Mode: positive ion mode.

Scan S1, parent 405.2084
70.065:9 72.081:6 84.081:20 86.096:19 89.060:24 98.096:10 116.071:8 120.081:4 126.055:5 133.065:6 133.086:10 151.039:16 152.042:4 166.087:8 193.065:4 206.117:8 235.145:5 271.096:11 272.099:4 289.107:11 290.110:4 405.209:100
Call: Low-mass fragments fit 166.087 C9H12NO2+, 133.086 C6H13O3+, 126.055 C6H8NO2+, 120.081 C8H10N+, 116.071 C5H10NO2+, 98.096 C6H12N+, 89.060 C4H9O2+, 86.096 C5H12N+, 84.081 C5H10N+, 72.081 C4H10N+, 70.065 C4H8N+. Possible markers: 133.086 (polyethylene glycol unit), 120.081 (phenylalanine immonium), 89.060 (polyethylene glycol unit). Elutes at 3.0 min.

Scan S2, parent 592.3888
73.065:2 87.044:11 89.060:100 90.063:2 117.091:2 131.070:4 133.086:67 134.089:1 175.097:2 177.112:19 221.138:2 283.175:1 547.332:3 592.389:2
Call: C26H58NO13+; most likely C26H54O13 as [M+NH4]+. No structure assigned. Class: Organooxygen compounds. Elutes at 3.0 min.
Structure candidates for C26H54O13 [M+NH4]+, most likely first: CCOCCOCCOCCOCCOCCOCCOCCOCCOCCOCCOCCOCCO 0.43; OCCOCCOCCOCCOCCOCCCCOCCOCCOCCOCCOCCOCCO 0.05; other 0.52
Assigned peaks: 87.044: C4H7O2+; 89.060: C4H9O2+; 133.086: C6H13O3+; 177.112: C8H17O4+; 592.389: C26H58NO13+ (precursor)

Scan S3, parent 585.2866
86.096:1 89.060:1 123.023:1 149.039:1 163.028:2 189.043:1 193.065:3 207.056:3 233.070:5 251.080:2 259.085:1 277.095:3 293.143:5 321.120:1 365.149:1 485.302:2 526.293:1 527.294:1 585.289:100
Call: Low-mass fragments fit 89.060 C4H9O2+, 86.096 C5H12N+. Possible markers: 89.060 (polyethylene glycol unit). Elutes at 3.0 min.

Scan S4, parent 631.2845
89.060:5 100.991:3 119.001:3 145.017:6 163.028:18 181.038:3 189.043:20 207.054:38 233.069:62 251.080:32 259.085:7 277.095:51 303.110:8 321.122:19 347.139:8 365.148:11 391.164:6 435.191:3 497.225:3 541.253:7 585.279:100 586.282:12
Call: Losses from the precursor: CH2O2 to 585.279. Low-mass fragments fit 89.060 C4H9O2+. Elutes at 3.0 min.

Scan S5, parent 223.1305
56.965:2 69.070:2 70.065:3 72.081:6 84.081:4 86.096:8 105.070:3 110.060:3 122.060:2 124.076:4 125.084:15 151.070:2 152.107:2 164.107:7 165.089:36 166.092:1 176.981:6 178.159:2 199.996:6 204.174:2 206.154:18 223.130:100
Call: Low-mass fragments fit 164.107 C10H14NO+, 86.096 C5H12N+, 84.081 C5H10N+, 72.081 C4H10N+, 70.065 C4H8N+. Possible markers: 86.096 (leucine or isoleucine immonium). Elutes at 3.0 min.

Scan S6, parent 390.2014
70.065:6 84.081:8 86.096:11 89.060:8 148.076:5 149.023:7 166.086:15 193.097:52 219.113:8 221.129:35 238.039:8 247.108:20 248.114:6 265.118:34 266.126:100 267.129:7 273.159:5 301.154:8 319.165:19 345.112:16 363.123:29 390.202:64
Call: Formula candidates: C20H28N3O5+ (score 0.55, explains 82%). Top candidate: [M+H]+ of C20H27N3O5. Under C20H28N3O5+: peaks explained: 319.165 C17H23N2O4+, 301.154 C17H21N2O3+, 273.159 C16H21N2O2+, 265.118 C13H17N2O4+, 247.108 C13H15N2O3+, 221.129 C12H17N2O2+, 219.113 C12H15N2O2+, 193.097 C10H13N2O2+, 166.086 C9H12NO2+, 149.023 C8H5O3+, 148.076 C9H10NO+, 86.096 C5H12N+, 84.081 C5H10N+, 70.065 C4H8N+. Elutes at 3.0 min.

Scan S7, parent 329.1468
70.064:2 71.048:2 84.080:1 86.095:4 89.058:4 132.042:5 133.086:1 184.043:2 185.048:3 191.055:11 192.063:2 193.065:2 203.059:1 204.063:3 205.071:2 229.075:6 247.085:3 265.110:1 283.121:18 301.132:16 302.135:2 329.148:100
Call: Tentative composition C16H22N2NaO4+. This scan alone may not settle the call. Elutes at 3.0 min.

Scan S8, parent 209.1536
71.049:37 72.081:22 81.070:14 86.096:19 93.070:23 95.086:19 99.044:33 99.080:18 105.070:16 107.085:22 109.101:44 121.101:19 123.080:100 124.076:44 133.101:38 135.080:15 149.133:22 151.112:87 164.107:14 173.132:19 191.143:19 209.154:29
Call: Losses from the precursor: H2O to 191.143, 2 H2O to 173.132, C2H4O2 to 149.133. Low-mass fragments fit 164.107 C10H14NO+, 151.112 C10H15O+, 149.133 C11H17+, 135.080 C9H11O+, 133.101 C10H13+, 123.080 C8H11O+, 121.101 C9H13+, 109.101 C8H13+, 107.085 C8H11+, 105.070 C8H9+, 99.080 C6H11O+, 99.044 C5H7O2+, 95.086 C7H11+, 93.070 C7H9+, 86.096 C5H12N+, 81.070 C6H9+, 72.081 C4H10N+, 71.049 C4H7O+. Possible markers: 86.096 (leucine or isoleucine immonium). Elutes at 3.0 min.

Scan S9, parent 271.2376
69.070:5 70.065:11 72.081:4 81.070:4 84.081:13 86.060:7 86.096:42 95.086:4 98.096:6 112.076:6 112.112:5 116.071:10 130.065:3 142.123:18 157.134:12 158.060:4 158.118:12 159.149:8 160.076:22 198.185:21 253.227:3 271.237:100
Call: Low-mass fragments fit 159.149 C8H19N2O+, 158.118 C8H16NO2+, 157.134 C8H17N2O+, 142.123 C8H16NO+, 116.071 C5H10NO2+, 112.112 C7H14N+, 112.076 C6H10NO+, 98.096 C6H12N+, 95.086 C7H11+, 86.096 C5H12N+, 86.060 C4H8NO+, 84.081 C5H10N+, 81.070 C6H9+, 72.081 C4H10N+, 70.065 C4H8N+, 69.070 C5H9+. Possible markers: 86.096 (leucine or isoleucine immonium), 84.081 (lysine or pipecolate immonium), 70.065 (proline immonium). Elutes at 3.0 min.

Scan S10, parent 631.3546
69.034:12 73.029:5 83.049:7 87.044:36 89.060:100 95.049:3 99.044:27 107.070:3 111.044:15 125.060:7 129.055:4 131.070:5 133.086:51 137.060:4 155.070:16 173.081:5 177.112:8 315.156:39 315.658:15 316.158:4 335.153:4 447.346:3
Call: C28H55O15+; most likely C28H54O15 as [M+H]+. No structure assigned. Elutes at 3.0 min.
Structure candidates for C28H54O15 [M+H]+, most likely first: OCCOCCOCCOCCOCCOCCOC1COC2C(OCCOCCOCCOCCOCCO)COC12 (in silico) 0.17; other 0.83
Assigned peaks: 69.034: C4H5O+; 73.029: C3H5O2+; 83.049: C5H7O+; 87.044: C4H7O2+; 89.060: C4H9O2+; 99.044: C5H7O2+; 111.044: C6H7O2+; 125.060: C7H9O2+; 131.070: C6H11O3+; 133.086: C6H13O3+; 137.060: C8H9O2+; 155.070: C8H11O3+; 173.081: C8H13O4+; 177.112: C8H17O4+

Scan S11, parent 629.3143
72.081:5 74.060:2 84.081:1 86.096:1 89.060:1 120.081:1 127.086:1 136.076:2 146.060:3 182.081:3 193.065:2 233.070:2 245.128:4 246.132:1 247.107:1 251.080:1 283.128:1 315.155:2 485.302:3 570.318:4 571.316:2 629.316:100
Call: Low-mass fragments fit 136.076 C8H10NO+, 127.086 C6H11N2O+, 120.081 C8H10N+, 89.060 C4H9O2+, 86.096 C5H12N+, 84.081 C5H10N+, 74.060 C3H8NO+, 72.081 C4H10N+. Possible markers: 136.076 (tyrosine immonium), 120.081 (phenylalanine immonium), 89.060 (polyethylene glycol unit). Elutes at 3.1 min.

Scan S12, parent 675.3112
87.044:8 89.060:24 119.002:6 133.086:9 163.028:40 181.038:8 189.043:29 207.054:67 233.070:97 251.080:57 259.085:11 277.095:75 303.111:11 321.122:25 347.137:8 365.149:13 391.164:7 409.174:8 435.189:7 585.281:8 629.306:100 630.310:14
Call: Losses from the precursor: CH2O2 to 629.306. Low-mass fragments fit 133.086 C6H13O3+, 89.060 C4H9O2+, 87.044 C4H7O2+. Possible markers: 89.060 (polyethylene glycol unit). Elutes at 3.1 min.

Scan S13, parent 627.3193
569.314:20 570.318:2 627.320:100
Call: Tentative composition C26H52NaO15+. This scan alone may not settle the call. Elutes at 3.1 min.
Assigned peaks: 569.314: C24H50NaO13+ (loss of C2H2O2); 627.320: C26H52NaO15+ (precursor)

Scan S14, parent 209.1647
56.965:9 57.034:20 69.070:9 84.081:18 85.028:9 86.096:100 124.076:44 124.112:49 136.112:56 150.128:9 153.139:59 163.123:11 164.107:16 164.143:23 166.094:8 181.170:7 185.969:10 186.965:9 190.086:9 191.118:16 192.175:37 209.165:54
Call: C12H21N2O+; most likely C12H20N2O as [M+H]+. No structure assigned. Elutes at 3.1 min.
Assigned peaks: 57.034: C3H5O+; 69.070: C5H9+; 84.081: C5H10N+; 86.096: C5H12N+; 124.076: C7H10NO+ (loss of C5H11N); 124.112: C8H14N+ (loss of C4H7NO); 136.112: C9H14N+ (loss of C3H7NO); 150.128: C10H16N+ (loss of C2H5NO); 153.139: C9H17N2+ (loss of C3H4O); 163.123: C10H15N2+ (loss of C2H6O); 164.107: C10H14NO+ (loss of C2H7N); 164.143: C11H18N+ (loss of CH3NO); 181.170: C11H21N2+ (loss of CO); 209.165: C12H21N2O+ (precursor)

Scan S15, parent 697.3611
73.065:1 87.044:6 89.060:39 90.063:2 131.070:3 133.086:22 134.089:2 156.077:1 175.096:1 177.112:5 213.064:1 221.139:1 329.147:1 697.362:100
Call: Tentative composition C32H57O16+. This scan alone may not settle the call. Elutes at 3.1 min.
Assigned peaks: 87.044: C4H7O2+; 89.060: C4H9O2+; 131.070: C6H11O3+; 133.086: C6H13O3+; 177.112: C8H17O4+; 697.362: C32H57O16+ (precursor)

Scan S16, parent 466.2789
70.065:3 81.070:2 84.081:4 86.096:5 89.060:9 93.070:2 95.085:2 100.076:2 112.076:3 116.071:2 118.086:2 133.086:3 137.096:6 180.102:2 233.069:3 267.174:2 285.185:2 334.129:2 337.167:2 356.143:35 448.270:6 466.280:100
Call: Tentative composition C25H40NO7+. The call may need more than this one scan. Elutes at 3.1 min.

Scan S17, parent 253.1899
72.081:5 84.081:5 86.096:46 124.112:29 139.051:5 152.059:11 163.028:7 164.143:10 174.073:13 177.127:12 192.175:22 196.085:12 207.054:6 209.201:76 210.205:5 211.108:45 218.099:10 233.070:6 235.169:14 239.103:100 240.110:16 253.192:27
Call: Losses from the precursor: CO2 to 209.201. Low-mass fragments fit 164.143 C11H18N+, 124.112 C8H14N+, 86.096 C5H12N+, 84.081 C5H10N+. Possible markers: 86.096 (leucine or isoleucine immonium). Elutes at 3.1 min.

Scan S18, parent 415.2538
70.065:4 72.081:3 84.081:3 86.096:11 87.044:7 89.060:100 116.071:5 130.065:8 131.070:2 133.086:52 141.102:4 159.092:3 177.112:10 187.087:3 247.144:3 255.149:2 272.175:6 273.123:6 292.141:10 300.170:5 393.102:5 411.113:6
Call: Low-mass fragments fit 133.086 C6H13O3+, 130.065 C9H8N+, 89.060 C4H9O2+, 87.044 C4H7O2+, 86.096 C5H12N+. Possible markers: 133.086 (polyethylene glycol unit), 89.060 (polyethylene glycol unit). Elutes at 3.1 min.

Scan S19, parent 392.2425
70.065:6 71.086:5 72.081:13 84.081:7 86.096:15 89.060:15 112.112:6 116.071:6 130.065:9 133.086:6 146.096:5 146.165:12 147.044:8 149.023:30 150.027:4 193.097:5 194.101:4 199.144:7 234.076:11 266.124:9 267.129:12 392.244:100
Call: Tentative composition C22H34NO5+. Elutes at 3.1 min.
Assigned peaks: 70.065: C4H8N+; 71.086: C5H11+; 72.081: C4H10N+; 84.081: C5H10N+; 86.096: C5H12N+; 112.112: C7H14N+; 116.071: C5H10NO2+; 130.065: C9H8N+; 146.096: C10H12N+; 147.044: C9H7O2+; 149.023: C8H5O3+; 234.076: C12H12NO4+; 392.244: C22H34NO5+ (precursor)

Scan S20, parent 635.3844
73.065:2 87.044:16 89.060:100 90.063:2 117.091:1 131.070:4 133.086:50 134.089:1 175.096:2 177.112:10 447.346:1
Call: [M+H]+ of C28H58O15, probably HO-PEG14-OH, OCCOCCOCCOCCOCCOCCOCCOCCOCCOCCOCCOCCOCCOCCO. Class: Organooxygen compounds. Elutes at 3.1 min.
Structure candidates for C28H58O15 [M+H]+, most likely first: HO-PEG14-OH, OCCOCCOCCOCCOCCOCCOCCOCCOCCOCCOCCOCCOCCOCCO 0.83; other 0.17
Assigned peaks: 87.044: C4H7O2+; 89.060: C4H9O2+ (*CCOCCO); 133.086: C6H13O3+ (*CCOCCOCCO); 177.112: C8H17O4+ (*CCOCCOCCOCCO)

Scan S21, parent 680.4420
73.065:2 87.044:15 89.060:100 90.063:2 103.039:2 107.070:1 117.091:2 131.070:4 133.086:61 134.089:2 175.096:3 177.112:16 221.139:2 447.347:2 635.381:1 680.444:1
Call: C30H66NO15+; most likely C30H62O15 as [M+NH4]+. No structure assigned. Elutes at 3.1 min.
Structure candidates for C30H62O15 [M+NH4]+, most likely first: CCOCCOCCOCCOCCOCCOCCOCCOCCOCCOCCOCCOCCOCCOCCO 0.43; OCCOCCOCCOCCOCCOCCOCCCCOCCOCCOCCOCCOCCOCCOCCO 0.17; other 0.40
Assigned peaks: 87.044: C4H7O2+; 89.060: C4H9O2+; 131.070: C6H11O3+; 133.086: C6H13O3+; 177.112: C8H17O4+; 680.444: C30H66NO15+ (precursor)

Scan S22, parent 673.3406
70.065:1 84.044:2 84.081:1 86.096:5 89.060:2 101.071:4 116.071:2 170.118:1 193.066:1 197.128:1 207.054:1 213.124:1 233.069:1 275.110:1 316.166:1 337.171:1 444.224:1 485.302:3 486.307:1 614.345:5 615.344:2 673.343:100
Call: Low-mass fragments fit 170.118 C9H16NO2+, 116.071 C5H10NO2+, 101.071 C4H9N2O+, 89.060 C4H9O2+, 86.096 C5H12N+, 84.081 C5H10N+, 84.044 C4H6NO+, 70.065 C4H8N+. Possible markers: 89.060 (polyethylene glycol unit), 86.096 (leucine or isoleucine immonium), 84.081 (lysine or pipecolate immonium). Elutes at 3.1 min.

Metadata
Source: Homo sapiens
Instrument: Q Exactive
Study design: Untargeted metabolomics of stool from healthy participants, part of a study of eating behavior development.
Method: C18 RP-UHPLC, Q Exactive, positive mode
Extract: ethanol-water (9:1)
Clinical group: healthy
Material: stool
Dataset: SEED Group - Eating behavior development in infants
Keywords: Metabolomics
